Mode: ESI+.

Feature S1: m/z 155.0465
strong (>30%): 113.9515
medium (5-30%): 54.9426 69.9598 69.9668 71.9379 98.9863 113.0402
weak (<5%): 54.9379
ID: Reads as inorganic or metal-containing ion. Eluted at 1.1 min.

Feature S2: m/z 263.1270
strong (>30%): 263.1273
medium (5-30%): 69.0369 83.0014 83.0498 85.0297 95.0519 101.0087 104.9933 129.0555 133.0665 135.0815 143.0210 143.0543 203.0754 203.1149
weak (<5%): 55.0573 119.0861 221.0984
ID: Ion formula C15H19O4+; adduct and structure open. A better scan would help confirm this. Eluted at 1.1 min.

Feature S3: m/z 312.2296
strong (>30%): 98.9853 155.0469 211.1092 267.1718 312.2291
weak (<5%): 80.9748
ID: Ion C14H35NO4P+, likely [M+NH4]+ of C14H31O4P; structure open. Likely class: Organic phosphoric acids and derivatives. Eluted at 1.1 min.
Chance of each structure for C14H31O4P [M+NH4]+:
- 0.11 dibutyl hexyl phosphate, CCCCCCOP(=O)(OCCCC)OCCCC
- 0.04 butyl ethyl octyl phosphate, CCCCCCCCOP(=O)(OCC)OCCCC
- 0.85 none of these
Peak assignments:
- m/z 98.9853 H4O4P+
- m/z 155.0469 C4H12O4P+
- m/z 211.1092 C8H20O4P+
- m/z 267.1718 C12H28O4P+ (C2H7N lost)
- m/z 312.2291 C14H35NO4P+ precursor

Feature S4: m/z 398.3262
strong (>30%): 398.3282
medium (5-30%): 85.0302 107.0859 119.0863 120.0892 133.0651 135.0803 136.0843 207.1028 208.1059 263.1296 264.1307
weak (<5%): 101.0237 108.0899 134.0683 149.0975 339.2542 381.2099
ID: Tentative composition C23H44NO4+. Eluted at 1.1 min.

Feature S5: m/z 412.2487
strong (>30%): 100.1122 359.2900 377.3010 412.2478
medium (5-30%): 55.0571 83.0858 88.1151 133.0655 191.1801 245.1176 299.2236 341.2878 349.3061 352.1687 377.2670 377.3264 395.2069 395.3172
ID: Fragments with one fitting formula: 100.1122 C6H14N+, 83.0858 C6H11+. Eluted at 1.1 min.

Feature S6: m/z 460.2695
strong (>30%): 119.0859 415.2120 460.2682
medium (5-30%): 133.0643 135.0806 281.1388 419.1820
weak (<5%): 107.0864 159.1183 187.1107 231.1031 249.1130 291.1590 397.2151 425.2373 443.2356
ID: Tentative composition C26H38NO6+. Eluted at 1.1 min.
Peak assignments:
- m/z 119.0859 C9H11+
- m/z 135.0806 C9H11O+
- m/z 249.1130 C14H17O4+
- m/z 281.1388 C15H21O5+
- m/z 415.2120 C24H31O6+ (C2H7N lost)
- m/z 460.2682 C26H38NO6+ precursor

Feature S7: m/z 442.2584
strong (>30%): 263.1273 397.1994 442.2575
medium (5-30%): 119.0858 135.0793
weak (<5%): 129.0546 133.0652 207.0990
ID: Tentative composition C26H36NO5+. Another ion of the same compound would help confirm this. Eluted at 1.1 min.

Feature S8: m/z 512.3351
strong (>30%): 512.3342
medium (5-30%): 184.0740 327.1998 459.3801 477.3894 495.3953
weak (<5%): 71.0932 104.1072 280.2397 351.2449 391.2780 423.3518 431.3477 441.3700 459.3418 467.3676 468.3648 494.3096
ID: Tentative composition C24H51NO8P+. A better scan would help confirm this. Eluted at 1.1 min.

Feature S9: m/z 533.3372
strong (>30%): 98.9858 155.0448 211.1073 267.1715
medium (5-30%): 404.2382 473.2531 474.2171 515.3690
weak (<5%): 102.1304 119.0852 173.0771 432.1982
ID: Tentative composition C24H55O8P2+. Another ion of the same compound would help confirm this. Eluted at 1.2 min.

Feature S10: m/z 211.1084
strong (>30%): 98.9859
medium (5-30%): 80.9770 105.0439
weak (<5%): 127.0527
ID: Ion formula C8H20O4P+; adduct and structure open. A better scan would help confirm this. Much of the strong signal is not assigned to this ion. Eluted at 1.2 min.

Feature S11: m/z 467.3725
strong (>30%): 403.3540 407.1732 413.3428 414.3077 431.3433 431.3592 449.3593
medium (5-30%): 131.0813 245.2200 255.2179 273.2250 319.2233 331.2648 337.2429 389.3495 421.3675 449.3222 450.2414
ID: Tentative composition C28H51O5+. Eluted at 1.2 min.

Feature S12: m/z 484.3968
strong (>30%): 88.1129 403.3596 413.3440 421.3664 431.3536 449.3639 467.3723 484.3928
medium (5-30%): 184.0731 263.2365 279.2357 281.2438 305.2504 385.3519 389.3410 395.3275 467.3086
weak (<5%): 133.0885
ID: Precursor loses NH3 to 467.3723, H2O + NH3 to 449.3639. Ranked ion formulas (unconfirmed): C28H54NO5+ (score 0.54, explains 67%). Under C28H54NO5+: peaks explained: 467.3723 C28H51O5+, 449.3639 C28H49O4+, 431.3536 C28H47O3+, 413.3440 C28H45O2+, 403.3596 C27H47O2+, 389.3410 C26H45O2+, 263.2365 C18H31O+. Eluted at 1.2 min.

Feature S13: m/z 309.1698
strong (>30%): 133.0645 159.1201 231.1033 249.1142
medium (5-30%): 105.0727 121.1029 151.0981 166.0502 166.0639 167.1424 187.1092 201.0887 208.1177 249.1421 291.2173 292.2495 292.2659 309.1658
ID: Tentative composition C17H25O5+. A better scan would help confirm this. Eluted at 1.2 min.
Peak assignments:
- m/z 133.0645 C9H9O+
- m/z 151.0981 C6H15O4+
- m/z 231.1033 C14H15O3+ (C3H10O2 lost)
- m/z 249.1142 C14H17O4+ (C3H8O lost)

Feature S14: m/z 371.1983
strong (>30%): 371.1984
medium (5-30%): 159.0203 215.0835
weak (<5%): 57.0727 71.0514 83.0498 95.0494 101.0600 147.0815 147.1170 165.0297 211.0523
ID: Reads as metal adduct ion. Eluted at 1.2 min.

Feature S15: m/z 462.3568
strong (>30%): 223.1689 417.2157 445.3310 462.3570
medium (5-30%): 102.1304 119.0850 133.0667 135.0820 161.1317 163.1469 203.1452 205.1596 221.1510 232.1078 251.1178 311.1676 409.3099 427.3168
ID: Tentative composition C28H48NO4+. A better scan would help confirm this. Eluted at 1.2 min.

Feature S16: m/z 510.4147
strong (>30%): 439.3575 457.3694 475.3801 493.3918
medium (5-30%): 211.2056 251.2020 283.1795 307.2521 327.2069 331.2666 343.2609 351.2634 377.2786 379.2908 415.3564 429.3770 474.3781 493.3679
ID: Tentative composition C30H56NO5+. A better scan would help confirm this. Eluted at 1.2 min.
Peak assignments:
- m/z 211.2056 C14H27O+
- m/z 251.2020 C16H27O2+
- m/z 307.2521 C19H33NO2+•
- m/z 327.2069 C17H29NO5+•
- m/z 415.3564 C28H47O2+ (C2H9NO3 lost)
- m/z 429.3770 C29H49O2+ (CH7NO3 lost)
- m/z 439.3575 C30H47O2+ (H9NO3 lost)
- m/z 457.3694 C30H49O3+ (2 H2O + NH3 lost)
- m/z 475.3801 C30H51O4+ (H2O + NH3 lost)
- m/z 493.3918 C30H53O5+ (NH3 lost)

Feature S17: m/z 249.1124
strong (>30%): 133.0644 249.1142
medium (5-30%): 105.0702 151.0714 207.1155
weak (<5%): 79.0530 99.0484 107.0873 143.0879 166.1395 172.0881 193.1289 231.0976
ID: Ion C14H17O4+, likely [M+H]+ of C14H16O4; structure open. A better scan would help confirm this. Eluted at 1.3 min.
Peak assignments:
- m/z 105.0702 C8H9+
- m/z 133.0644 C9H9O+
- m/z 249.1142 C14H17O4+ precursor

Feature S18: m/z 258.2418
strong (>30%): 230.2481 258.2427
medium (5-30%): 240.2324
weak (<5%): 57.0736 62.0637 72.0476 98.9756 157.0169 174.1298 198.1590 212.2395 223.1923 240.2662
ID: Tentative composition C15H32NO2+. Eluted at 1.3 min.
Peak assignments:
- m/z 212.2395 C14H30N+ (CH2O2 lost)
- m/z 230.2481 C14H32NO+ (CO lost)
- m/z 240.2324 C15H30NO+ (H2O lost)
- m/z 258.2427 C15H32NO2+ precursor

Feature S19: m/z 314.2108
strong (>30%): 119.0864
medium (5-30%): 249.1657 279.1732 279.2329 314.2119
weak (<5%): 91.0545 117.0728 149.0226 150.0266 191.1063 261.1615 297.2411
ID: Ion C20H28NO2+, likely [M+NH4]+ of C20H24O2; structure open. Eluted at 1.3 min.
Peak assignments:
- m/z 91.0545 C7H7+
- m/z 119.0864 C9H11+
- m/z 249.1657 C19H21+ (CH7NO2 lost)
- m/z 314.2119 C20H28NO2+ precursor

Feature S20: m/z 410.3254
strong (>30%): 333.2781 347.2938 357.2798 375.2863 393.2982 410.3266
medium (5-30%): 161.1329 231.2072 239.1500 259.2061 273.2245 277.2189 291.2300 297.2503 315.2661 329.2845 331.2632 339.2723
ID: Ion formula C24H44NO4+; adduct and structure open. A better scan would help confirm this. Eluted at 1.3 min.

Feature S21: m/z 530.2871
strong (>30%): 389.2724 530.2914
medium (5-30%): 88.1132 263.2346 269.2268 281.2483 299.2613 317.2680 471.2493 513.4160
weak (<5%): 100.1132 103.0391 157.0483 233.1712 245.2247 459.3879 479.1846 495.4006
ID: Tentative composition C26H45NO8P+. Eluted at 1.3 min.
Peak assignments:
- m/z 88.1132 C5H14N+
- m/z 100.1132 C6H14N+
- m/z 103.0391 C4H7O3+
- m/z 269.2268 C20H29+
- m/z 281.2483 C18H33O2+
- m/z 299.2613 C21H33N+•
- m/z 389.2724 C24H37O4+
- m/z 530.2914 C26H45NO8P+ precursor

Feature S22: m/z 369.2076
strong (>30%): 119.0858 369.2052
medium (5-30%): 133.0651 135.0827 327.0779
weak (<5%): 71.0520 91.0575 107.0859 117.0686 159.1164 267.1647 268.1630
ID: Tentative composition C23H29O4+. A better scan would help confirm this. Eluted at 1.4 min.
Peak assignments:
- m/z 119.0858 C9H11+
- m/z 133.0651 C9H9O+
- m/z 369.2052 C23H29O4+ precursor

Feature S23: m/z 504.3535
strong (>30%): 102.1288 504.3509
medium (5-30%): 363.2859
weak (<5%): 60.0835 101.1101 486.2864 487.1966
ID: Fragments with one fitting formula: 102.1288 C6H16N+. Ranked ion formulas (unconfirmed): C26H50NO8+ (score 0.31, explains 55%). Eluted at 1.4 min.

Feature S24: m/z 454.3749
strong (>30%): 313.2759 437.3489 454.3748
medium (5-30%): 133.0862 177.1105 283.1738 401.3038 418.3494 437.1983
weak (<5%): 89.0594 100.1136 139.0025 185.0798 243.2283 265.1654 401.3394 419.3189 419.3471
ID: Tentative composition C23H52NO7+. A better scan would help confirm this. Eluted at 1.4 min.

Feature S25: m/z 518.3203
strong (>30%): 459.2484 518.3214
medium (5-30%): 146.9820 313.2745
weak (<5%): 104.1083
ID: Tentatively the lipid LPC 16:0 (C24H50NO7P, [M+Na]+). Eluted at 1.4 min.
Peak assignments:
- m/z 104.1083 C5H14NO+
- m/z 146.9820 C2H5NaO4P+
- m/z 313.2745 C19H37O3+
- m/z 459.2484 C21H41NaO7P+ (C3H9N lost)
- m/z 518.3214 C24H50NNaO7P+ precursor

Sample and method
Source: Homo sapiens
Treatment: peak exercise
Material: plasma
Clinical group: scleroderma with PAH
Method: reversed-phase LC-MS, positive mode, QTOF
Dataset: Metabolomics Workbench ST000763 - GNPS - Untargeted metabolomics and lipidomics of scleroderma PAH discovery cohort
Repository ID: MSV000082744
